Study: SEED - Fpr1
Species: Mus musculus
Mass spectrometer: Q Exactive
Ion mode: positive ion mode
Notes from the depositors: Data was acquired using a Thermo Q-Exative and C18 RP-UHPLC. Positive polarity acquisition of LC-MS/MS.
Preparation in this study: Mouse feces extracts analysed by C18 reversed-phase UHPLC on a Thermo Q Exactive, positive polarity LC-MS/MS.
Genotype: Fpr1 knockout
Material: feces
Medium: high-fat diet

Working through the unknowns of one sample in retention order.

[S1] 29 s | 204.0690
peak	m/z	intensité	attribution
1	160.0428	100	C6H10NO2S+
2	144.0657	77	C6H10NO3+
3	114.0372	51	C5H8NS+
4	138.0549	30	C7H8NO2+
5	126.0551	24	C6H8NO2+
6	105.0006	23	C3H5O2S+
7	158.1174	21
8	84.0446	21	C4H6NO+
9	163.9399	18
10	130.0503	16	C5H8NO3+
11	86.9897	14	C3H3OS+
12	98.0602	14	C5H8NO+
13	204.0692	13	precursor
14	128.9508	12
15	102.0549	11	C4H8NO2+
16	162.0075	9
17	112.1121	9	C7H14N+
18	181.9513	9
19	86.0966	9	C5H12N+
20	129.1387	8
21	146.9612	8
22	84.9599	8
-> Composition C8H14NO3S+; not identified further. Likely class: Carboxylic acids and derivatives. A better scan would help confirm this.

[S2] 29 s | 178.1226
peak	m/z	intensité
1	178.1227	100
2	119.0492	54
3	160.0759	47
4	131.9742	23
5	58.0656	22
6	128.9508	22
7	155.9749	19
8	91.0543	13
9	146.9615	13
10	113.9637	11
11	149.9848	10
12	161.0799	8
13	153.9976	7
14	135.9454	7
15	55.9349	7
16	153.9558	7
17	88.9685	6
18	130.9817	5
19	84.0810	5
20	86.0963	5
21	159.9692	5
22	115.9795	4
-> Best ion formula, uncertain: C11H16NO+.

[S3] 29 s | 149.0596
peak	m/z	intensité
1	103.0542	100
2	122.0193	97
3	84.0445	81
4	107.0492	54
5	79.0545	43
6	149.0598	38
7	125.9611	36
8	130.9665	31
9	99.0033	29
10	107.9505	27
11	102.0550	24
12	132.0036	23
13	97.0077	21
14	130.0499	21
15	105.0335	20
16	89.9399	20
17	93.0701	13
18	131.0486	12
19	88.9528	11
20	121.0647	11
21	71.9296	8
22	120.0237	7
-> Ion C9H9O2+, likely [M+H]+ of C9H8O2; structure open. Some main peaks are unassigned, so the spectrum may be mixed.

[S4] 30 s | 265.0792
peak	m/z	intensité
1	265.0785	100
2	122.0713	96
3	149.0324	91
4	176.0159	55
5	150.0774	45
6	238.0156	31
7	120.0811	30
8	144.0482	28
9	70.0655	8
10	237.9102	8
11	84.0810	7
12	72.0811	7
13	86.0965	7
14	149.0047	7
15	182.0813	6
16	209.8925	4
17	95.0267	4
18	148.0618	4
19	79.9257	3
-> Composition C10H14N2NaO5+; not identified further.

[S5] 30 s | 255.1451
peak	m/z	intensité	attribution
1	238.1186	100	C11H16N3O3+
2	195.1130	74	C10H15N2O2+
3	196.0974	61	C10H14NO3+
4	232.9283	58
5	213.9229	48
6	255.1481	42	precursor
7	70.0655	40	C4H8N+
8	116.0706	25	C5H10NO2+
9	250.9390	25
10	158.9281	23
11	120.0808	23	C8H10N+
12	204.9336	22
13	84.9598	21
14	140.0815	19	C6H10N3O+
15	81.0335	18	C5H5O+
16	176.9386	18
17	150.0913	16	C9H12NO+
18	98.0601	10	C5H8NO+
19	139.0500	9	C6H7N2O2+
20	222.9426	8
21	169.9333	8
22	167.1180	7	C9H15N2O+
-> Best ion formula, uncertain: C11H19N4O3+. This ion alone may not settle the call.

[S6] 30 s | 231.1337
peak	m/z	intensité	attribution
1	126.0914	100	C7H12NO+
2	84.0809	51	C5H10N+
3	129.1022	18	C6H13N2O+
4	208.9575	17
5	130.0864	6	C6H12NO2+
6	171.1127	6	C8H15N2O2+
7	189.1231	6	C8H17N2O3+
8	170.1178	5	C9H16NO2+
9	86.0965	5	C5H12N+
10	213.1237	4	C10H17N2O3+
-> [M+H]+ of C10H18N2O4, probably N,N'-Diacetyl-lysine, CC(=O)NCCCCC(NC(C)=O)C(=O)O.
Ranked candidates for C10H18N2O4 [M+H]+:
  N,N'-Diacetyl-lysine, CC(=O)NCCCCC(NC(C)=O)C(=O)O, p=0.75
  none of these, p=0.25

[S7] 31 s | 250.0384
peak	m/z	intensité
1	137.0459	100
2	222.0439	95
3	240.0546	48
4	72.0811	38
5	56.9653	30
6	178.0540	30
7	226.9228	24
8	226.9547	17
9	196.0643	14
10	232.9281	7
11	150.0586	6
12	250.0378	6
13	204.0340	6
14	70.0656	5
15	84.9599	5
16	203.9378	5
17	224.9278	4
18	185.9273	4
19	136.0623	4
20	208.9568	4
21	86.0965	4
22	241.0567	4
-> Reads as calcium adduct ion (CaC10H12NO4+). A better scan would help confirm this.

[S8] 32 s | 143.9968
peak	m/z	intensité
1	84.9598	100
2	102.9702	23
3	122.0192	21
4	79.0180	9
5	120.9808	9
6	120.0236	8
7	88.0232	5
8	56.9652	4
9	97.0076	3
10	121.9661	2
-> Likely inorganic or metal-containing ion. A better scan would help confirm this.
